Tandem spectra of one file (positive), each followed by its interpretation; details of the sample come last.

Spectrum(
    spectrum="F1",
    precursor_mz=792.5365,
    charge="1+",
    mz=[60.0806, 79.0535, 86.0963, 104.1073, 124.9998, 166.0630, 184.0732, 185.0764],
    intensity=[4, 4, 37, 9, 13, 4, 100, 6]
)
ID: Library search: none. Formula: undetermined. By mass alone: 104.1073 C5H14NO+, 86.0963 C5H12N+. RT 336 s.

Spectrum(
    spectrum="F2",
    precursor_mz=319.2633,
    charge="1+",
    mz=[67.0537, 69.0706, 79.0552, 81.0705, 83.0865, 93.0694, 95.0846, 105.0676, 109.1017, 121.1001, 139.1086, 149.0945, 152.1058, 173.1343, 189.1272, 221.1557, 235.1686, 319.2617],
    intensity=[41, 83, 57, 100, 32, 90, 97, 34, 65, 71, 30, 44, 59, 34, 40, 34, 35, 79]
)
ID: Composition C21H35O2+; not identified further. RT 429 s.

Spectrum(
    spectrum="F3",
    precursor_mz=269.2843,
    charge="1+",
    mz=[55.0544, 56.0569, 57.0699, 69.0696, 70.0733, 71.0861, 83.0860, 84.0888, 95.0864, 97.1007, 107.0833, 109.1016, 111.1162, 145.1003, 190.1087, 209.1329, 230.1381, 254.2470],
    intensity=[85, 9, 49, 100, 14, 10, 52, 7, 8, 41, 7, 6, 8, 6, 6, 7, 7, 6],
    ion=["C4H7+", "", "C4H9+", "C5H9+", "", "C5H11+", "C6H11+", "", "C7H11+", "C7H13+", "", "C8H13+", "C8H15+", "", "", "", "", ""]
)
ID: A weak lead: FOH 18:1, C18H36O, [M+H]+. Confidence 0.55. RT 446 s.

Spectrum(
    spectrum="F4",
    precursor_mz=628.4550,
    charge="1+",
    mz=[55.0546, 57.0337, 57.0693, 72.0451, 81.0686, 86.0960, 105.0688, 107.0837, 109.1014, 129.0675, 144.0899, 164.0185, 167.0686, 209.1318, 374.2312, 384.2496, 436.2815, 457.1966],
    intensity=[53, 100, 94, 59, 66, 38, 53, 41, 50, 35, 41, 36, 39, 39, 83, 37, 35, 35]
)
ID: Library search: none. Formula: undetermined. By mass alone: 109.1014 C8H13+, 86.0960 C5H12N+, 72.0451 C3H6NO+, 57.0693 C4H9+, 57.0337 C3H5O+, 55.0546 C4H7+. RT 448 s.

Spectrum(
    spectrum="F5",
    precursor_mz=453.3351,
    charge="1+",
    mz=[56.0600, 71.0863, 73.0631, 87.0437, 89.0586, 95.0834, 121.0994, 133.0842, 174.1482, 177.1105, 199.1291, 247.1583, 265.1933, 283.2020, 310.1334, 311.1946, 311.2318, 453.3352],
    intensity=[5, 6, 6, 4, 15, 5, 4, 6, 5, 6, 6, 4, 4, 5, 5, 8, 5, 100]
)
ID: Composition C28H46NaO3+; not identified further. This ion alone may not settle the call. RT 340 s.

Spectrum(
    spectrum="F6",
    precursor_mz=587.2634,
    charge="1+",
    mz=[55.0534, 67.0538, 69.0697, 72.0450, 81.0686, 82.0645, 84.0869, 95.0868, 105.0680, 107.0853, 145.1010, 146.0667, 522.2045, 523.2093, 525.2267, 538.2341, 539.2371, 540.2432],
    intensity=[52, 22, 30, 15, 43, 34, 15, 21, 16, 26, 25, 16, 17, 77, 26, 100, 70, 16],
    ion=["C4H7+", "C5H7+", "C5H9+", "C3H6NO+", "", "C5H8N+", "", "", "", "C8H11+", "C11H13+", "", "", "", "", "", "", ""]
)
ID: Best ion formula, uncertain: C34H36N4NaO4+. This ion alone may not settle the call. Confidence 0.69. RT 472 s.

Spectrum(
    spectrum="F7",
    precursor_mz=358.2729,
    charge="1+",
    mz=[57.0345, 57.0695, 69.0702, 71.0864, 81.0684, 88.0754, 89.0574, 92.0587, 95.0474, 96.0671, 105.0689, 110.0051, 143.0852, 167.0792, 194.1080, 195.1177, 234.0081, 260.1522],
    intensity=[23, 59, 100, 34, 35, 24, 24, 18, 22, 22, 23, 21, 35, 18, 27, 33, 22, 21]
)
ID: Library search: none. Ranked ion formulas (unconfirmed): C23H36NO2+ 0.32. By mass alone: 143.0852 C11H11+, 88.0754 C4H10NO+, 69.0702 C5H9+, 57.0695 C4H9+. RT 405 s.

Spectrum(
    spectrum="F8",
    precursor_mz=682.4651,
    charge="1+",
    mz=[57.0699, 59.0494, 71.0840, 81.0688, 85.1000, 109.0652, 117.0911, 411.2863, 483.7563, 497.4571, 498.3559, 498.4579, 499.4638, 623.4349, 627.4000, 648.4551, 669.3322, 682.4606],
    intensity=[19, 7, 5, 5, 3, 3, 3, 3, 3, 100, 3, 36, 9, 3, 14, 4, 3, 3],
    ion=["C4H9+", "C3H7O+", "", "", "", "", "", "", "", "C31H61O4+", "", "", "", "", "", "", "", "C34H69NO10P+ (precursor)"]
)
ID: Best ion formula, uncertain: C34H69NO10P+. RT 414 s.

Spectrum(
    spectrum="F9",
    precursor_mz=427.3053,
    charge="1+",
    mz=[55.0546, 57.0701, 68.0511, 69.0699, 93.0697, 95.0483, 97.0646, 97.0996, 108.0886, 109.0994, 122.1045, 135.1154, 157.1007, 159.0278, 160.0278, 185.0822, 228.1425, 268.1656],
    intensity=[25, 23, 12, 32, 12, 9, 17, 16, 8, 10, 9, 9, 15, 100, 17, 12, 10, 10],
    ion=["C4H7+", "C4H9+", "", "C5H9+", "C7H9+", "C6H7O+", "C6H9O+", "", "", "", "", "", "C12H13+", "C6H7O5+", "", "", "", "C15H24O4+•"]
)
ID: Best ion formula, uncertain: C24H43O6+. Confidence 0.81. RT 422 s.
Ranked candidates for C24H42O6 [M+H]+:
2-[2-[(Z)-octadec-9-enoyl]oxypropanoyloxy]propanoic acid, CCCCCCCCC=CCCCCCCCC(=O)OC(C)C(=O)OC(C)C(=O)O (0.10)
not listed (0.90)

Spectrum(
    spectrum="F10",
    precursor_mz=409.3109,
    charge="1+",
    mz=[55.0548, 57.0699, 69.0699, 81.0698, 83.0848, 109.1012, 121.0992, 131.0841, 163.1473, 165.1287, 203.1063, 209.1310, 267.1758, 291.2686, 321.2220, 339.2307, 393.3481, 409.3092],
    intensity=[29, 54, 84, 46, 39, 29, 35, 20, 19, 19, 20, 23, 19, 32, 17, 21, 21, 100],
    ion=["C4H7+", "C4H9+", "C5H9+", "C6H9+", "C6H11+", "C8H13+", "", "", "C12H19+", "", "C13H15O2+", "", "", "C20H35O+", "C23H29O+ (loss of C5H12O)", "C23H31O2+ (loss of C5H10)", "", "C28H41O2+ (precursor)"]
)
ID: Best ion formula, uncertain: C28H41O2+. This ion alone may not settle the call. Confidence 0.80. RT 477 s.

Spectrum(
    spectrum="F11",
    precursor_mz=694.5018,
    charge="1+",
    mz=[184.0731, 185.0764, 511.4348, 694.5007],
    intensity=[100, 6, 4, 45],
    ion=["C5H15NO4P+", "", "C31H59O5+", "C36H73NO9P+ (precursor)"]
)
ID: Best ion formula, uncertain: C36H73NO9P+. Confidence 0.77. RT 366 s.

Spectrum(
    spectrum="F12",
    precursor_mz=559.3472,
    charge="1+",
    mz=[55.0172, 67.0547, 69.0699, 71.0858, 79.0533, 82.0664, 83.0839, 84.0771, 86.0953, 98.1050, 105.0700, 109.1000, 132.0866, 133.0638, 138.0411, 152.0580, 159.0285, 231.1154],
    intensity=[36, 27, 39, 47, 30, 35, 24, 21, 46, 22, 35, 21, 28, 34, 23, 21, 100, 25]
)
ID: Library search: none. Formula: undetermined. By mass alone: 105.0700 C8H9+, 71.0858 C5H11+, 69.0699 C5H9+, 67.0547 C5H7+, 55.0172 C3H3O+. RT 343 s.

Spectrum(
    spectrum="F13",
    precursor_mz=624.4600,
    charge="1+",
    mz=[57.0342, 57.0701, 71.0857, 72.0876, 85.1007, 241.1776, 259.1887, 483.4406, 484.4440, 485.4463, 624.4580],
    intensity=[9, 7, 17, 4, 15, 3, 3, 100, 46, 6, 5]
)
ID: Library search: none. Formula: undetermined. Mass differences fit C2H8NO4P to 483.4406. By mass alone: 85.1007 C6H13+, 71.0857 C5H11+, 57.0701 C4H9+, 57.0342 C3H5O+. RT 348 s.

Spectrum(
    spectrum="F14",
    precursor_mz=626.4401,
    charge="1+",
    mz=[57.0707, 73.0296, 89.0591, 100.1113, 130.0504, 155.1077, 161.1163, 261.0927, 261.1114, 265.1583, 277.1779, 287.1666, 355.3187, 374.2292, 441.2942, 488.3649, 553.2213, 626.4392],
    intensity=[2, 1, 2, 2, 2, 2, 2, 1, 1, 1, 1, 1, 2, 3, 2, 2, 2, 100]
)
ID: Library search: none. Formula: undetermined. By mass alone: 130.0504 C5H8NO3+, 100.1113 C6H14N+, 89.0591 C4H9O2+, 57.0707 C4H9+. RT 416 s.

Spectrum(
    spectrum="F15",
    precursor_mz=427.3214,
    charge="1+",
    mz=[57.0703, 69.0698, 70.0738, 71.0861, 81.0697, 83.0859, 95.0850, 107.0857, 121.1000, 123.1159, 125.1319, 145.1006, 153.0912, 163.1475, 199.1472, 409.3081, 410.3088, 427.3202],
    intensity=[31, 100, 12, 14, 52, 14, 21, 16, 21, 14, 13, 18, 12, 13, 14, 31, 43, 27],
    ion=["C4H9+", "C5H9+", "", "C5H11+", "C6H9+", "C6H11+", "C7H11+", "C8H11+", "", "C9H15+", "C9H17+", "C11H13+", "C9H13O2+", "C12H19+", "C15H19+", "C28H41O2+ (loss of H2O)", "", "C28H43O3+ (precursor)"]
)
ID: Best ion formula, uncertain: C28H43O3+. Confidence 0.85. RT 475 s.

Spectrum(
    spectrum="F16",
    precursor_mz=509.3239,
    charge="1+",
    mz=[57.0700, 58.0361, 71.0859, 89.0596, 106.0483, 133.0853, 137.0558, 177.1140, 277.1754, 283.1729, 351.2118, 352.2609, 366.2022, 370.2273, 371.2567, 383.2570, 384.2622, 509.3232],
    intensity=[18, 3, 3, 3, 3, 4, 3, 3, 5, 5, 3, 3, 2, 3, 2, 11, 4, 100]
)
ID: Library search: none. Formula: undetermined. By mass alone: 89.0596 C4H9O2+, 71.0859 C5H11+, 57.0700 C4H9+. RT 430 s.

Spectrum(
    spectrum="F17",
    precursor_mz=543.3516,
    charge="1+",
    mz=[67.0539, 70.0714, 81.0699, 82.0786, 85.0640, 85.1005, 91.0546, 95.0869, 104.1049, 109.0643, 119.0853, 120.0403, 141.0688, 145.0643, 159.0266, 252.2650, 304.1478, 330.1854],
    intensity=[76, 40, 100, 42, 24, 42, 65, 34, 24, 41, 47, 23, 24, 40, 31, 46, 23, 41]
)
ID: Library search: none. Formula: undetermined. By mass alone: 119.0853 C9H11+, 91.0546 C7H7+, 85.1005 C6H13+, 81.0699 C6H9+, 67.0539 C5H7+. RT 415 s.

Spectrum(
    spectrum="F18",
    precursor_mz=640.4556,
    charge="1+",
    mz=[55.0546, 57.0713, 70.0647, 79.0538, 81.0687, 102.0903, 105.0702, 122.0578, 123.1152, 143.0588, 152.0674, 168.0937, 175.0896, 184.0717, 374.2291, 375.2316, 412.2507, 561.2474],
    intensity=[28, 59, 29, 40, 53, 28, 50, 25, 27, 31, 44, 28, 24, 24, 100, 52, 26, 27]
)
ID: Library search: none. Formula: undetermined. By mass alone: 105.0702 C8H9+, 79.0538 C6H7+, 70.0647 C4H8N+, 55.0546 C4H7+. RT 441 s.

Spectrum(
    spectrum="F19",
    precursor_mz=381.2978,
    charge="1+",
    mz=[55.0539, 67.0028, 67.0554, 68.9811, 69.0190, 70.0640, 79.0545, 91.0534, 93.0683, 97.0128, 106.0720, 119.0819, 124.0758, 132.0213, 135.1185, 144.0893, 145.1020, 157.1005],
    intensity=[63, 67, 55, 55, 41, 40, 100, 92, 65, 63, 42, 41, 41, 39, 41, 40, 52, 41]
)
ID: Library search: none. Formula: undetermined. By mass alone: 157.1005 C12H13+, 145.1020 C11H13+, 124.0758 C7H10NO+, 91.0534 C7H7+, 79.0545 C6H7+, 55.0539 C4H7+. RT 348 s.

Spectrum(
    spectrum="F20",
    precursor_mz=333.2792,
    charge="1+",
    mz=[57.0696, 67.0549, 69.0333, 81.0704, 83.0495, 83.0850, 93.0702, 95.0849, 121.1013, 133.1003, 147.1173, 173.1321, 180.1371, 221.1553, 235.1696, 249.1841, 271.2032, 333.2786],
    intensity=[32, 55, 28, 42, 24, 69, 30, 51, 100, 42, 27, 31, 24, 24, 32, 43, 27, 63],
    ion=["C4H9+", "C5H7+", "C4H5O+", "C6H9+", "C5H7O+", "C6H11+", "C7H9+", "C7H11+", "C9H13+", "C10H13+", "C11H15+", "C13H17+", "", "", "C15H23O2+ (loss of C7H14)", "C16H25O2+ (loss of C6H12)", "", "C22H37O2+ (precursor)"]
)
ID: Likely the lipid FA 22:4 (C22H36O2, [M+H]+). Confidence 0.80. RT 451 s.

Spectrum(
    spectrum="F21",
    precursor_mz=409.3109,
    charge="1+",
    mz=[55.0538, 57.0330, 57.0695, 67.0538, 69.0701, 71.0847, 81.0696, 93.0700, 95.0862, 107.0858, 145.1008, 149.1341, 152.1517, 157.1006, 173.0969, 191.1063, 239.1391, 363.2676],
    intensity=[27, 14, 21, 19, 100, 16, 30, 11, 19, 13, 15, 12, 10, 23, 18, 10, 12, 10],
    ion=["C4H7+", "C3H5O+", "C4H9+", "C5H7+", "C5H9+", "C5H11+", "C6H9+", "C7H9+", "C7H11+", "C8H11+", "C11H13+", "", "", "C12H13+", "C12H13O+", "C12H15O2+", "", "C26H35O+ (loss of C2H6O)"]
)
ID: Best ion formula, uncertain: C28H41O2+. This scan alone may not settle the call. Confidence 0.78. RT 342 s.

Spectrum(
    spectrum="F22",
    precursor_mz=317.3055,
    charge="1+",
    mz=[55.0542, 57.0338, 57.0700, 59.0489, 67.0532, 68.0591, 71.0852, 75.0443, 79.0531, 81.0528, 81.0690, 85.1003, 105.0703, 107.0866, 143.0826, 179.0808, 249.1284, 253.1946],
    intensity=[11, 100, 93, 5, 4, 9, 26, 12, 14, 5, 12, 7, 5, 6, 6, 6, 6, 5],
    ion=["C4H7+", "C3H5O+", "C4H9+", "C3H7O+", "C5H7+", "", "C5H11+", "C3H7O2+", "", "", "C6H9+", "C6H13+", "", "", "", "", "", ""]
)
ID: A weak lead: MG O-16:0, C19H40O3, [M+H]+. Confidence 0.56. RT 424 s.

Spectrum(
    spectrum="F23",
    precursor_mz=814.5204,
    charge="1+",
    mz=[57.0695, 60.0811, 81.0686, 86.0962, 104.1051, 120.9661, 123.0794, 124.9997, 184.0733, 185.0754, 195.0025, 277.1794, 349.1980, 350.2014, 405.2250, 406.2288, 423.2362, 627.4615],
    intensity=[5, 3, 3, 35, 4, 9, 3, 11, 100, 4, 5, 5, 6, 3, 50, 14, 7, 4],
    ion=["C4H9+", "", "", "C5H12N+", "", "", "", "C2H6O4P+", "C5H15NO4P+", "", "", "C17H25O3+", "", "", "", "", "C23H35O7+", ""]
)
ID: Best ion formula, uncertain: C43H77NO11P+. RT 482 s.

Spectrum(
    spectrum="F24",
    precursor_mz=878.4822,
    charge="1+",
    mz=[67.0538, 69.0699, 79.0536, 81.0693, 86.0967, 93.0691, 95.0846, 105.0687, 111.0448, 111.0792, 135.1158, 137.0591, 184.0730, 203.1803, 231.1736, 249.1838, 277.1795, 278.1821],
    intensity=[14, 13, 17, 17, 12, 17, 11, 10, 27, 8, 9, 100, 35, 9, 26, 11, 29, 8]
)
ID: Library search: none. Formula: undetermined. By mass alone: 135.1158 C10H15+, 111.0448 C6H7O2+, 95.0846 C7H11+, 93.0691 C7H9+, 86.0967 C5H12N+, 81.0693 C6H9+, 79.0536 C6H7+, 69.0699 C5H9+, 67.0538 C5H7+. RT 410 s.

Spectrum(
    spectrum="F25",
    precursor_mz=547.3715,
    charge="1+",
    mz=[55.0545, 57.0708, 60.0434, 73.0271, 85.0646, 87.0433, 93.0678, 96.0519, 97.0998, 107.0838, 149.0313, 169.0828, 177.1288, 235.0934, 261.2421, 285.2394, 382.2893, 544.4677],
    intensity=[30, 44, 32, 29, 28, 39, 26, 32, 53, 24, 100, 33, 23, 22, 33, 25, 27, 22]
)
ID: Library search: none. Formula: undetermined. By mass alone: 87.0433 C4H7O2+, 60.0434 C2H6NO+, 55.0545 C4H7+. RT 481 s.

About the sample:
Sample origin: Tunicata
Mass spectrometer: 6545 Q-TOF LC/MS
Preparation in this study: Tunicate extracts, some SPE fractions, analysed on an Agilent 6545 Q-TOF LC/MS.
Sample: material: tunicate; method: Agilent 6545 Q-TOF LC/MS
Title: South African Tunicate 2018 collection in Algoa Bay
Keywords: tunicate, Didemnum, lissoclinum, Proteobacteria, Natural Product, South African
